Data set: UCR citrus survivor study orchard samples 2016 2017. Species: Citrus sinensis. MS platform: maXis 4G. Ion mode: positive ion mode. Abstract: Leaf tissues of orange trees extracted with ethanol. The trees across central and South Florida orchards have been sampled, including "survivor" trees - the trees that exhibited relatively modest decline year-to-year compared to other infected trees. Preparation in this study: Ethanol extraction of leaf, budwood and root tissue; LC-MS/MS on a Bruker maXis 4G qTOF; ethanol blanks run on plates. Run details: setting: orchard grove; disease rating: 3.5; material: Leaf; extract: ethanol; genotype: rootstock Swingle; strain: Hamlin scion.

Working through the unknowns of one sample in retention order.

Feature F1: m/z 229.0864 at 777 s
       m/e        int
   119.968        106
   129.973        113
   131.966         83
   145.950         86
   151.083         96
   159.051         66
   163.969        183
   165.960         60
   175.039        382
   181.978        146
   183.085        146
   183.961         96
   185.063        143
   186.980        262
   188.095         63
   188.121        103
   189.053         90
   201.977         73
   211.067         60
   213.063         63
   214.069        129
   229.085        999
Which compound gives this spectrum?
Best ion formula, uncertain: C14H13O3+.

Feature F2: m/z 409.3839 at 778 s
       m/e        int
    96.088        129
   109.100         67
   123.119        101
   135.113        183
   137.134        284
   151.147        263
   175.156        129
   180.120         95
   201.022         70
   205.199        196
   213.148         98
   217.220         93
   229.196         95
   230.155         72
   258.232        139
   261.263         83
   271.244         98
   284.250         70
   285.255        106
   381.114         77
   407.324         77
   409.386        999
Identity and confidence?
Best ion formula, uncertain: C30H49+.

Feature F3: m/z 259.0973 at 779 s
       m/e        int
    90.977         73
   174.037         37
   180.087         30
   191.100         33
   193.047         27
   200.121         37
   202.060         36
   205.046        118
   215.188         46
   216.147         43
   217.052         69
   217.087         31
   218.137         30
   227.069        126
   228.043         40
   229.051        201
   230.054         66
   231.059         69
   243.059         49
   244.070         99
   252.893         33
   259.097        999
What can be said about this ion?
C15H15O4+; most likely C15H14O4 as [M+H]+. No structure assigned.

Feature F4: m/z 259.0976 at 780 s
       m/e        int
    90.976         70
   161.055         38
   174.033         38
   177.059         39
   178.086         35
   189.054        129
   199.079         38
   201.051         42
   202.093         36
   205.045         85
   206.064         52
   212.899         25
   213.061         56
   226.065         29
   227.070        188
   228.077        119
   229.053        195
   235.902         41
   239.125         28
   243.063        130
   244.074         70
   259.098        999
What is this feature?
C15H15O4+; most likely C15H14O4 as [M+H]+. No structure assigned.

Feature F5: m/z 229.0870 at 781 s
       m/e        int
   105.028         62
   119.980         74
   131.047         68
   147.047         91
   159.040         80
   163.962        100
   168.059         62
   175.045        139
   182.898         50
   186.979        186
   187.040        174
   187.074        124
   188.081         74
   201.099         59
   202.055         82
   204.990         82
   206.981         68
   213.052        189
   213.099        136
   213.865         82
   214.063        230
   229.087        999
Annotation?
Best ion formula, uncertain: C14H13O3+.

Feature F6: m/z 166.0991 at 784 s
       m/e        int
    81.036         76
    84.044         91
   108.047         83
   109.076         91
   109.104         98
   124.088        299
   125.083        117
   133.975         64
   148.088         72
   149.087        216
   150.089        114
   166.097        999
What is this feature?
Best ion formula, uncertain: C8H12N3O+. A better scan would help confirm this. Confidence 0.75.
Fragment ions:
166.097 C8H12N3O+ precursor
148.088 C8H10N3+ (H2O lost)
124.088 C6H10N3+ (C2H2O lost)
109.076 C6H9N2+ (C2H3NO lost)
84.044 C4H6NO+ (C4H6N2 lost)

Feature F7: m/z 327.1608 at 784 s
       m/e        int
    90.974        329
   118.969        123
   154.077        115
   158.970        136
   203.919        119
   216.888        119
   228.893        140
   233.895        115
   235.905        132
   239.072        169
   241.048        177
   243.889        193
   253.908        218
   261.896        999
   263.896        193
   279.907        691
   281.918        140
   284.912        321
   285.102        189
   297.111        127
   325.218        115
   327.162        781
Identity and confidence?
Best ion formula, uncertain: C20H23O4+. A better scan would help confirm this. Some main peaks are unassigned, so the spectrum may be mixed.

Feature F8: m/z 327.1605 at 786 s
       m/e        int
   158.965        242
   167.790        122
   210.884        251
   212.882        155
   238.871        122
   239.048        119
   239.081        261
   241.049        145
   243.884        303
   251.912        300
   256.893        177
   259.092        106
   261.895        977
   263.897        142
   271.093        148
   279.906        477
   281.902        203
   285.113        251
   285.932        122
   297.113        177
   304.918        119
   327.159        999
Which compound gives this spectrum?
Best ion formula, uncertain: C20H23O4+. A better scan would help confirm this. Some main peaks are unassigned, so the spectrum may be mixed.

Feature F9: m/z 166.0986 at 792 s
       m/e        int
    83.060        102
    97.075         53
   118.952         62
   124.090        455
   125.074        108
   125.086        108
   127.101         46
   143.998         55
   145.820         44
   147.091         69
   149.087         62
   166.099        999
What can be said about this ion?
Best ion formula, uncertain: C8H12N3O+. A better scan would help confirm this.

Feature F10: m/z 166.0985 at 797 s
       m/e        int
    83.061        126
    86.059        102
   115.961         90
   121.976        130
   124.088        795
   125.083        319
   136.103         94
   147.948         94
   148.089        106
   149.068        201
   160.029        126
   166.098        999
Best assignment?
Best ion formula, uncertain: C8H12N3O+. A better scan would help confirm this. Confidence 0.65.
Fragment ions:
166.098 C8H12N3O+ precursor
124.088 C6H10N3+ (C2H2O lost)
86.059 C4H8NO+ (C4H4N2 lost)
83.061 C4H7N2+ (C4H5NO lost)

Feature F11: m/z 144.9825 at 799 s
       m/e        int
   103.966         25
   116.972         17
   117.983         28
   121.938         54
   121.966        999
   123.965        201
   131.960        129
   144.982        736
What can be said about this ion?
Reads as inorganic or metal-containing ion. Confidence 0.80.

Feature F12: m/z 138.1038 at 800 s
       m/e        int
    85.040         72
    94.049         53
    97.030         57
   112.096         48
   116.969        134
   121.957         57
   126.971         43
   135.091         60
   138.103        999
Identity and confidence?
Best ion formula, uncertain: C7H12N3+. A better scan would help confirm this.

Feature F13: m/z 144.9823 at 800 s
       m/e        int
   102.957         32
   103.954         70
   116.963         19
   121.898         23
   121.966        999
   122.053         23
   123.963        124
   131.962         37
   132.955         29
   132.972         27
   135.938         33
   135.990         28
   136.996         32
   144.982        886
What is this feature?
Reads as inorganic or metal-containing ion. Confidence 0.80.

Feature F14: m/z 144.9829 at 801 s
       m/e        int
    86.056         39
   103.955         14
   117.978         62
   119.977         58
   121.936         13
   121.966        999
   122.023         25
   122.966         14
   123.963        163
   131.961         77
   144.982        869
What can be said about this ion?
Reads as inorganic or metal-containing ion. Confidence 0.80.

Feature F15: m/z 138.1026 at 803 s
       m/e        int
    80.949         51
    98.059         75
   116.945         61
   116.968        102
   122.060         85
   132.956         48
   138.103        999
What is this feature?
Best ion formula, uncertain: C7H12N3+. A better scan would help confirm this.

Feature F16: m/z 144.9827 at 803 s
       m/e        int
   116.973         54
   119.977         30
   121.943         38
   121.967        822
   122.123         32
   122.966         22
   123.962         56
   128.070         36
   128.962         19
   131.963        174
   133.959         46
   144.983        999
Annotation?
Reads as inorganic or metal-containing ion. Confidence 0.80.

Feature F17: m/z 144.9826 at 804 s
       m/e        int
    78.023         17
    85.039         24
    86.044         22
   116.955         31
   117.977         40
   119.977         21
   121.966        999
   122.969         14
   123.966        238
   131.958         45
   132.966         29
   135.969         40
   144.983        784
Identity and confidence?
Reads as inorganic or metal-containing ion. Confidence 0.80.

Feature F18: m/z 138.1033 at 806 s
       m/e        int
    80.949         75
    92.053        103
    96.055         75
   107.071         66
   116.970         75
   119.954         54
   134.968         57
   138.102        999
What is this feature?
Best ion formula, uncertain: C7H12N3+. A better scan would help confirm this.

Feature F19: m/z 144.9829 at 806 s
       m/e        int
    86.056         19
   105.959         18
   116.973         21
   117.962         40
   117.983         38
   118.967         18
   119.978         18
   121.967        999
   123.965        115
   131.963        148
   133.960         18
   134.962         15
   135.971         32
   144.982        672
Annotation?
Reads as inorganic or metal-containing ion. Confidence 0.80.

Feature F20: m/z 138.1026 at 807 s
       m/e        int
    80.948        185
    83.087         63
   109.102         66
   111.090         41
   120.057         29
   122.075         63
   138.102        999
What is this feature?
Best ion formula, uncertain: C7H12N3+. A better scan would help confirm this.

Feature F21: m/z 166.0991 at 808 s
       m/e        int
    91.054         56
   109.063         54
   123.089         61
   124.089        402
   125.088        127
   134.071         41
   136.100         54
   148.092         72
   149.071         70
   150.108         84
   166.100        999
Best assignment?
Precursor loses C2H2O to 124.089. Low-mass fragments fit 91.054 C7H7+. Formula: undetermined. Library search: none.

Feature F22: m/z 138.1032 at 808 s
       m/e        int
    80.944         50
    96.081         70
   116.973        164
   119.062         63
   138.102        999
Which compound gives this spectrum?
Ion formula C7H12N3+; adduct and structure open. A better scan would help confirm this.
